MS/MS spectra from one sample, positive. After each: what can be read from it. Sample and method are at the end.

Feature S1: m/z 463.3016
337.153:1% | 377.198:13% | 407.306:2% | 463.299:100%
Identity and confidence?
Best ion formula, uncertain: C25H44NaO6+. This ion alone may not settle the call. Retention time: 1914 s.

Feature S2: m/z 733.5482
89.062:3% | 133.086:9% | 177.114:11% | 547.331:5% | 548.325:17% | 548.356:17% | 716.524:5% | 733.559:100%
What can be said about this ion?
Candidate ion formulas, none certain: C39H78N2O8P+ (score 0.15, explains 92%). Precursor loses NH3 to 716.524. Retention time: 1920 s.

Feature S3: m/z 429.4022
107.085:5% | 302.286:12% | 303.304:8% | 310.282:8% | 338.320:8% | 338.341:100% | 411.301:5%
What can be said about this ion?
Candidate ion formulas, none certain: C25H53N2O3+ (score 0.28, explains 62%). Precursor loses C3H9NO2 to 338.341. Retention time: 1921 s.

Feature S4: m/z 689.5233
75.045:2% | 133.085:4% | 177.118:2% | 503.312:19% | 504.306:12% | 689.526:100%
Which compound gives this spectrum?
Best ion formula, uncertain: C34H74NO12+. What was isolated is the M+1 isotope of that ion. Retention time: 1923 s.

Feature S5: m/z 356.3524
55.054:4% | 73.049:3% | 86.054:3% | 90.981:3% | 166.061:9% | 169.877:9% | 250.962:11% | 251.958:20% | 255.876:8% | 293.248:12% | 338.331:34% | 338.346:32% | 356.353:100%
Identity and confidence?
Best ion formula, uncertain: C22H46NO2+. Retention time: 1925 s.

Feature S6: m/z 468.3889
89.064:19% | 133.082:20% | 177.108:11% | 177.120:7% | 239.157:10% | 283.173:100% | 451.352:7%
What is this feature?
The ion is C24H54NO7+. A better scan would help confirm this. Retention time: 1937 s.

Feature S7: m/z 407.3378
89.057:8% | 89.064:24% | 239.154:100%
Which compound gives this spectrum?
Best ion formula, uncertain: C22H47O6+. Retention time: 1939 s.

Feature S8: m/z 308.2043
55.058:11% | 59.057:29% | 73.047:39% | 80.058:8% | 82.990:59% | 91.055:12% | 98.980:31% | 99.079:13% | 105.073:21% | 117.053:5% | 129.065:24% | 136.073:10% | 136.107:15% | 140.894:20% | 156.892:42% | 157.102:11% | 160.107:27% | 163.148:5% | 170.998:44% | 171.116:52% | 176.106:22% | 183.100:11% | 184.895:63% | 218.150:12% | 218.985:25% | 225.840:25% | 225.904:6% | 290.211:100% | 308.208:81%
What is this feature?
Small ions: 160.107 C6H14N3O2+, 91.055 C7H7+. Retention time: 1943 s.

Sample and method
Source given for the study: vinegar
Mass spectrometer: Agilent 5977B,  TripleTOF5600
Material: commercial vinegar
Study: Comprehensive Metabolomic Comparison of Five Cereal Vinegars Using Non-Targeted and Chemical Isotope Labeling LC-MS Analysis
